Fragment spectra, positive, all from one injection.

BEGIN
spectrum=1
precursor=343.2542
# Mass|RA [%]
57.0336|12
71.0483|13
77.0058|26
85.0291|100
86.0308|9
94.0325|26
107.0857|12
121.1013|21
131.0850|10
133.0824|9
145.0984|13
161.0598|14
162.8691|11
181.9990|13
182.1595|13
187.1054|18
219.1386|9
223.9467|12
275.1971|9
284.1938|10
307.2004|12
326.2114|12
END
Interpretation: By mass alone: 131.0850 C10H11+, 121.1013 C9H13+, 107.0857 C8H11+, 85.0291 C4H5O2+, 57.0336 C3H5O+.

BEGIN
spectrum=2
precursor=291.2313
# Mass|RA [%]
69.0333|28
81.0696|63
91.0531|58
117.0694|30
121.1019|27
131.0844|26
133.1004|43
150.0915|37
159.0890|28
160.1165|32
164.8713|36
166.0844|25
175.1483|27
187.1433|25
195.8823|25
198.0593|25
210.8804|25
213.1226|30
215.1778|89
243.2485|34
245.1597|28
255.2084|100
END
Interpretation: The ion is C19H31O2+. Much of the strong signal is not assigned to this ion.

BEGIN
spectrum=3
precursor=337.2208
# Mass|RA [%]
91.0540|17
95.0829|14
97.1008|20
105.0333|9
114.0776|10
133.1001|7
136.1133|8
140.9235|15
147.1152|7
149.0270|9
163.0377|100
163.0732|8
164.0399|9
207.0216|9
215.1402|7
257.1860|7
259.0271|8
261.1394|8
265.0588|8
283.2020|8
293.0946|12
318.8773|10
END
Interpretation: By mass alone: 97.1008 C7H13+, 91.0540 C7H7+. Commonly read as 91.0540 (benzyl or tropylium), though other structures fit.

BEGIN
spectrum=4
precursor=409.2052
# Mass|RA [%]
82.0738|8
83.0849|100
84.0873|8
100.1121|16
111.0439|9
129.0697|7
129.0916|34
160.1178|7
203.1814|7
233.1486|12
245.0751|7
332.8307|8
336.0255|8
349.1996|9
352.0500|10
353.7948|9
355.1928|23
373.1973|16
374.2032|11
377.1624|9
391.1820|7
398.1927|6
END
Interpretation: By mass alone: 129.0916 C7H13O2+, 129.0697 C10H9+, 100.1121 C6H14N+, 83.0849 C6H11+.

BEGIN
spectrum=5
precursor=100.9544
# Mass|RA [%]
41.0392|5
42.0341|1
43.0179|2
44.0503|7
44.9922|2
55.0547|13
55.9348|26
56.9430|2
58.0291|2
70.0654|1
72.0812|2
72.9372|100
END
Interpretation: Unassigned.

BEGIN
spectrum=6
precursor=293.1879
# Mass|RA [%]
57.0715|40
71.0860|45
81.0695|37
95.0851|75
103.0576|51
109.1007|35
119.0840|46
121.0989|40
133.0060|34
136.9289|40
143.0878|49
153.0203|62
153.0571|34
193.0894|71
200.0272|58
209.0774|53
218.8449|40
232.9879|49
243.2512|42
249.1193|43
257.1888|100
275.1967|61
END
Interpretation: By mass alone: 109.1007 C8H13+, 95.0851 C7H11+, 81.0695 C6H9+, 71.0860 C5H11+.

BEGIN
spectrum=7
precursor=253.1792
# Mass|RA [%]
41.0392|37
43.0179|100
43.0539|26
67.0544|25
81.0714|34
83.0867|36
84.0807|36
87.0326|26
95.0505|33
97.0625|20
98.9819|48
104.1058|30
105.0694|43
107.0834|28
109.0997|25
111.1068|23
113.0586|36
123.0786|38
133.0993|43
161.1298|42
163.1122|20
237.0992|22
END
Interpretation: By mass alone: 163.1122 C11H15O+, 105.0694 C8H9+, 104.1058 C5H14NO+, 67.0544 C5H7+, 43.0539 C3H7+, 43.0179 C2H3O+, 41.0392 C3H5+. Commonly read as 104.1058 (choline), though other structures fit.

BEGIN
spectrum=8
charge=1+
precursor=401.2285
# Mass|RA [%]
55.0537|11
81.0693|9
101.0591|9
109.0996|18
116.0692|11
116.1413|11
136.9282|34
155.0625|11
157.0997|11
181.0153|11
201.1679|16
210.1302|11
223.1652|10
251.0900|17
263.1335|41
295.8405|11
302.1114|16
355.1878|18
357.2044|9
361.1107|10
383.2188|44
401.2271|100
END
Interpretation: Neutral losses: H2O to 383.2188, C2H6O to 355.1878. By mass alone: 81.0693 C6H9+, 55.0537 C4H7+.

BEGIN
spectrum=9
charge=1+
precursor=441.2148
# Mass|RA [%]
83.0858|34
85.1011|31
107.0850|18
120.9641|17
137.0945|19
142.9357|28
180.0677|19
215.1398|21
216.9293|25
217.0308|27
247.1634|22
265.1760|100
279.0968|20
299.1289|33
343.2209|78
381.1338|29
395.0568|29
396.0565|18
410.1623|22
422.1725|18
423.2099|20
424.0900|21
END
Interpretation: By mass alone: 107.0850 C8H11+, 85.1011 C6H13+, 83.0858 C6H11+.

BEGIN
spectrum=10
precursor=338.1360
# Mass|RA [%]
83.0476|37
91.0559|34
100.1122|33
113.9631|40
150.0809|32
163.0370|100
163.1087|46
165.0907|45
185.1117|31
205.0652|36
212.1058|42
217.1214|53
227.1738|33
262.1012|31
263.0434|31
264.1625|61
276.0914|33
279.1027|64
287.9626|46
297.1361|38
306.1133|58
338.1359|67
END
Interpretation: By mass alone: 100.1122 C6H14N+. Tentative formulas, best first: C16H21FN3O2S+ (score 0.21, explains 71%).

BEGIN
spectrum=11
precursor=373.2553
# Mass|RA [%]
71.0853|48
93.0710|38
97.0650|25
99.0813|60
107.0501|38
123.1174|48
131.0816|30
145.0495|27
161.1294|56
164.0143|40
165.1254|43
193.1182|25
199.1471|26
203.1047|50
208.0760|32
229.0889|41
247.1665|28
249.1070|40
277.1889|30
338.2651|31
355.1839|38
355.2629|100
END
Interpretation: By mass alone: 123.1174 C9H15+, 107.0501 C7H7O+, 99.0813 C6H11O+, 93.0710 C7H9+, 71.0853 C5H11+.

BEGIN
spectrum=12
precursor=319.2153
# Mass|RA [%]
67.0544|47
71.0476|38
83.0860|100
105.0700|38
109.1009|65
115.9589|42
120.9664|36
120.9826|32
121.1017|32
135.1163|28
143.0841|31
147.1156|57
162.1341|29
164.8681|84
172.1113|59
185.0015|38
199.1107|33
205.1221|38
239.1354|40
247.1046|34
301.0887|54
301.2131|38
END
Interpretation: By mass alone: 135.1163 C10H15+, 121.1017 C9H13+, 109.1009 C8H13+, 105.0700 C8H9+, 83.0860 C6H11+, 67.0544 C5H7+.

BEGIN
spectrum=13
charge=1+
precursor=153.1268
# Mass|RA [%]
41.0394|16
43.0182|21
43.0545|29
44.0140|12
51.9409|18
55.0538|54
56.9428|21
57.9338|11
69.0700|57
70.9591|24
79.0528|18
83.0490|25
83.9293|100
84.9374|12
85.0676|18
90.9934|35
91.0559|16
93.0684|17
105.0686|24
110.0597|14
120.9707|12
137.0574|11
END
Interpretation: Best ion formula, uncertain: C10H17O+. Much of the strong signal is not assigned to this ion.

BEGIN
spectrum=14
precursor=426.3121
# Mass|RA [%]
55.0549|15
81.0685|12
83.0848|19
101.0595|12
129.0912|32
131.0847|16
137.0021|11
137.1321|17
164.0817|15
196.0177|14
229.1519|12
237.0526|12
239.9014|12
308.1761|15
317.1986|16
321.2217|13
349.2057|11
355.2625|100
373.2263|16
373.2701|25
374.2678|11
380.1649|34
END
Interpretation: By mass alone: 137.1321 C10H17+, 83.0848 C6H11+, 55.0549 C4H7+.

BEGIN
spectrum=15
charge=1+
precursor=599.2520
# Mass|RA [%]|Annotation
86.0954|5|C5H12N+
93.0682|5|
100.1114|5|C6H14N+
115.0863|8|C5H11N2O+
169.0832|7|C7H11N3O2+•
184.0707|10|C7H10N3O3+
235.1646|8|C10H23N2O4+
285.1254|8|
297.1229|37|C17H17N2O3+
298.1251|6|
299.1359|61|
301.1154|5|
313.1181|17|C17H17N2O4+
369.0729|7|
406.3096|6|
460.2547|9|
462.1967|5|
526.2081|6|
540.2415|8|
545.3349|7|
581.2359|24|C33H33N4O6+ (loss of H2O)
599.2472|100|C33H35N4O7+ (precursor)
END
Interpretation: Best ion formula, uncertain: C33H35N4O7+. Confidence 0.57.

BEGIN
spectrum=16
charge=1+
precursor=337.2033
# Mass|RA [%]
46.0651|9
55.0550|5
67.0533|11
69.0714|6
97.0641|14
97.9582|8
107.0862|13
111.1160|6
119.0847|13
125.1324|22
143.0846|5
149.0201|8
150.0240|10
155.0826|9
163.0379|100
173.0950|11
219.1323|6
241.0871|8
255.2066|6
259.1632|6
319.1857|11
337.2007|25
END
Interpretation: By mass alone: 125.1324 C9H17+, 111.1160 C8H15+, 107.0862 C8H11+, 55.0550 C4H7+, 46.0651 C2H8N+.

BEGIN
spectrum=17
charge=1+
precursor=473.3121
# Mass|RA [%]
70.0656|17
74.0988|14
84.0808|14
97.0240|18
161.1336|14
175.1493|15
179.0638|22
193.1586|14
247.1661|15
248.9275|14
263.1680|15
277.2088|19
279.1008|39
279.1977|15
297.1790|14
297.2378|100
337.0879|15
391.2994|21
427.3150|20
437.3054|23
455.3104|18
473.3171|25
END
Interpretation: By mass alone: 84.0808 C5H10N+, 70.0656 C4H8N+. Commonly read as 70.0656 (proline immonium), though other structures fit.

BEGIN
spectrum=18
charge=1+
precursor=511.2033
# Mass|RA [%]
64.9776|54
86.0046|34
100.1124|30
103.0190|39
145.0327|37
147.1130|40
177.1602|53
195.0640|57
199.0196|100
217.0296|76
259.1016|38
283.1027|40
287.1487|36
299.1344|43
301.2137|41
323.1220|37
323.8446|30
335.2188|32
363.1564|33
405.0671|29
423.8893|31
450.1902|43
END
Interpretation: By mass alone: 100.1124 C6H14N+.

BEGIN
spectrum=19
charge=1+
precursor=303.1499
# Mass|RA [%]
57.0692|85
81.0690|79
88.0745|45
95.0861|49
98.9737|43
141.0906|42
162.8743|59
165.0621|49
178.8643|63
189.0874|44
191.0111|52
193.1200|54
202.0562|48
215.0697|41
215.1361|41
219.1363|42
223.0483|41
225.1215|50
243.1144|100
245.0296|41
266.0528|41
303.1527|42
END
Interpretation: By mass alone: 95.0861 C7H11+, 88.0745 C4H10NO+, 57.0692 C4H9+.

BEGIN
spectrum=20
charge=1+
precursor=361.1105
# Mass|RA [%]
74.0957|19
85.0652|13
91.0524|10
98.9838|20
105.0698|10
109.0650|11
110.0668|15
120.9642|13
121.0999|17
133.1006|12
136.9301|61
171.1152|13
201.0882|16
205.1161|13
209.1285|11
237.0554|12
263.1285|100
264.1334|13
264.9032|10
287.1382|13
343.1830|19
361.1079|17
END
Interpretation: By mass alone: 133.1006 C10H13+, 105.0698 C8H9+, 85.0652 C5H9O+, 74.0957 C4H12N+.

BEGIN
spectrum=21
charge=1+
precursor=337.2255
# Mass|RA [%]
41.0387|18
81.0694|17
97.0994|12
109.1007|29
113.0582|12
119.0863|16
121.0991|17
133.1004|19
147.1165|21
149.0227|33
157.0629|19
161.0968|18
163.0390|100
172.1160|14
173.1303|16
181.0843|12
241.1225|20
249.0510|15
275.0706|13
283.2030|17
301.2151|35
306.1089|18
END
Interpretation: By mass alone: 147.1165 C11H15+, 133.1004 C10H13+, 119.0863 C9H11+, 109.1007 C8H13+, 81.0694 C6H9+, 41.0387 C3H5+.

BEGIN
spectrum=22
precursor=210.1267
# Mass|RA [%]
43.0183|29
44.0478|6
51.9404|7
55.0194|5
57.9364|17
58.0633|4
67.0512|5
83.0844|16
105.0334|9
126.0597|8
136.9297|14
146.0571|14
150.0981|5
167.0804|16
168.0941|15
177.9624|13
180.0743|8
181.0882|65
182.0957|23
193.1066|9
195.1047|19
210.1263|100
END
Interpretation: Neutral losses: C2H4 to 182.0957.

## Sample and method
Sample origin: Homo sapiens
Instrument: 6545 Q-TOF LC/MS
Title: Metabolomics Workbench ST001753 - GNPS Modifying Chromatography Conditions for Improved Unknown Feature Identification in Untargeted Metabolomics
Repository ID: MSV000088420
